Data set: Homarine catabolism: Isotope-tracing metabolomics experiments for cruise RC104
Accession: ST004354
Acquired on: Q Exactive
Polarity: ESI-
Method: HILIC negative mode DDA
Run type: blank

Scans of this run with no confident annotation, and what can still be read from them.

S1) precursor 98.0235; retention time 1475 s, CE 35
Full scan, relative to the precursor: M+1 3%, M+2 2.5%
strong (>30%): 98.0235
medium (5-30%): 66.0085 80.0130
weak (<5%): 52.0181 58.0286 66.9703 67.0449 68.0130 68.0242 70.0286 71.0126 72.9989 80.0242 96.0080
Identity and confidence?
Mass differences fit H2O to 80.0130, CO to 70.0286, CH2O to 68.0130, CH2O2 to 52.0181.

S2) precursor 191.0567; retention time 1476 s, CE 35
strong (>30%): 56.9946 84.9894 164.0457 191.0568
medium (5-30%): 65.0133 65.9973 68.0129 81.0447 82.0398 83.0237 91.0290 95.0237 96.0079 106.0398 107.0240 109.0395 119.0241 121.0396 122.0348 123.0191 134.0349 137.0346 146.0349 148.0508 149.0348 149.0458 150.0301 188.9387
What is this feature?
Tentative composition C7H11O6-. Much of the strong signal is not assigned to this ion. The spectrum may be mixed.

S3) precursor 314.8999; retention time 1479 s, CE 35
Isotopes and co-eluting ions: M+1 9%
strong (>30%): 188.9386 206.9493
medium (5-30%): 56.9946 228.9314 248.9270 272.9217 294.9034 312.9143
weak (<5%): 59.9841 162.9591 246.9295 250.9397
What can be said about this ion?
Likely inorganic or metal-containing ion.

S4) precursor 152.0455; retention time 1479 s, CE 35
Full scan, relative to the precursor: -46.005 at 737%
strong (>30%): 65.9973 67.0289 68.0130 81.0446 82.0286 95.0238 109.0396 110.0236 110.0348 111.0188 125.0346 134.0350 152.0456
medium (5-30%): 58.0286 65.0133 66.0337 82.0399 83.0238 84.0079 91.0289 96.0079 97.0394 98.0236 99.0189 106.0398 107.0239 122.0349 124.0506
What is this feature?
Tentative composition C6H6N3O2-.

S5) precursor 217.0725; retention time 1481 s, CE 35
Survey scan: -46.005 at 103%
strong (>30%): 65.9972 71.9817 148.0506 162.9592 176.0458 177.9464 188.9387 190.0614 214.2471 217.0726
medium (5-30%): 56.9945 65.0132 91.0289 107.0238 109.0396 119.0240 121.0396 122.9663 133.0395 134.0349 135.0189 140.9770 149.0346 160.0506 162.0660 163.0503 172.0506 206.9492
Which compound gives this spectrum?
Tentative composition C10H9N4O2-. Possibly formed in the source.

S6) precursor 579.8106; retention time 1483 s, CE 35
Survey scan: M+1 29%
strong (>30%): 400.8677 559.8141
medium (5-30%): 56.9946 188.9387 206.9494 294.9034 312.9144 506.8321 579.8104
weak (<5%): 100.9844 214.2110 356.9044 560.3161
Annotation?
Likely inorganic or metal-containing ion.

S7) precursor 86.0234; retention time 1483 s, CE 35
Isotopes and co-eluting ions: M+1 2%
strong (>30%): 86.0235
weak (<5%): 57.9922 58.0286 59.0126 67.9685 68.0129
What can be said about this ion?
Mass differences fit H2O to 68.0129, HCN to 59.0126, CO to 58.0286, C2H4 to 57.9922.

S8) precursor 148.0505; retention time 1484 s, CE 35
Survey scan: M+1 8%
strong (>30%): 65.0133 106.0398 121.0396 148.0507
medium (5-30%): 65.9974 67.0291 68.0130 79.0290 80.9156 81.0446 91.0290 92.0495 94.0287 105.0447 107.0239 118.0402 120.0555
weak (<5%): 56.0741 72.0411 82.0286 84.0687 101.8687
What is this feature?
Mass differences fit HCN to 121.0396, CH2O to 118.0402, C2H2O to 106.0398, HNCO to 105.0447.

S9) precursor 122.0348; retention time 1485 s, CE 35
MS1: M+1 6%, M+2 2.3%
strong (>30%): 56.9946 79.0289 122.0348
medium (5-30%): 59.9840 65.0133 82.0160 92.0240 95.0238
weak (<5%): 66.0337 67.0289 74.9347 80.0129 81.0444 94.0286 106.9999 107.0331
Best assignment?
Mass differences fit HCN to 95.0238, CH2O to 92.0240, HNCO to 79.0289.

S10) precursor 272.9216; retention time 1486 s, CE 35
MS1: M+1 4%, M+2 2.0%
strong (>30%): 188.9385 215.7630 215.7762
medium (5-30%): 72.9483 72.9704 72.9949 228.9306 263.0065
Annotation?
Likely inorganic or metal-containing ion.

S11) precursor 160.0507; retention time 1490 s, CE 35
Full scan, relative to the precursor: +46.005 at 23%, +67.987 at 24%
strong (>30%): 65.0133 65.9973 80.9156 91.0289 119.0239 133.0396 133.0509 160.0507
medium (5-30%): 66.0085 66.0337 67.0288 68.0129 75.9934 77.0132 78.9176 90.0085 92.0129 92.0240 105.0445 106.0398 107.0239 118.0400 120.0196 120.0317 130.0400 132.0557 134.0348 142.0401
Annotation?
Mass differences fit HCN to 133.0396, CO to 132.0557, CH2O to 130.0400, C2H2O to 118.0400.

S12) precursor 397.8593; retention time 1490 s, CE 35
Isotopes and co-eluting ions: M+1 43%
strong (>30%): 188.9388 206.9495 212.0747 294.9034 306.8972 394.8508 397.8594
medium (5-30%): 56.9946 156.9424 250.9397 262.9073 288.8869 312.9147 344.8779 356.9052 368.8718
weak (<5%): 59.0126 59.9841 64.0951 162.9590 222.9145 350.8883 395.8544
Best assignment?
Likely inorganic or metal-containing ion.

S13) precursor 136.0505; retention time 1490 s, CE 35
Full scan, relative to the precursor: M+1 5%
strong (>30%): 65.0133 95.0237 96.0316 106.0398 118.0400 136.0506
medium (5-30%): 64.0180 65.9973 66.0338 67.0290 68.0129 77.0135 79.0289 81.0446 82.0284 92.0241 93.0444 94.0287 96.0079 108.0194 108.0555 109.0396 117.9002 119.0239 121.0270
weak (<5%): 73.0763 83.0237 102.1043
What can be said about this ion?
Mass differences fit NH3 to 119.0239, H2O to 118.0400, HCN to 109.0396, CH2O to 106.0398.

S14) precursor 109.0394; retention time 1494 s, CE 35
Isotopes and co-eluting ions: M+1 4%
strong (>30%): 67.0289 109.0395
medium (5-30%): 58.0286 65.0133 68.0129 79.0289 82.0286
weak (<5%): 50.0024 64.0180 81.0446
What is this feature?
Mass differences fit HCN to 82.0286, CH2O to 79.0289, C2H2O to 67.0289.

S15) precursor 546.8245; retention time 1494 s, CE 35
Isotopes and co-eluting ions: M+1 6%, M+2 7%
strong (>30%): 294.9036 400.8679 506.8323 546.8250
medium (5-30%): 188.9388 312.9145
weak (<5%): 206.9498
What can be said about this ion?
Likely inorganic or metal-containing ion.
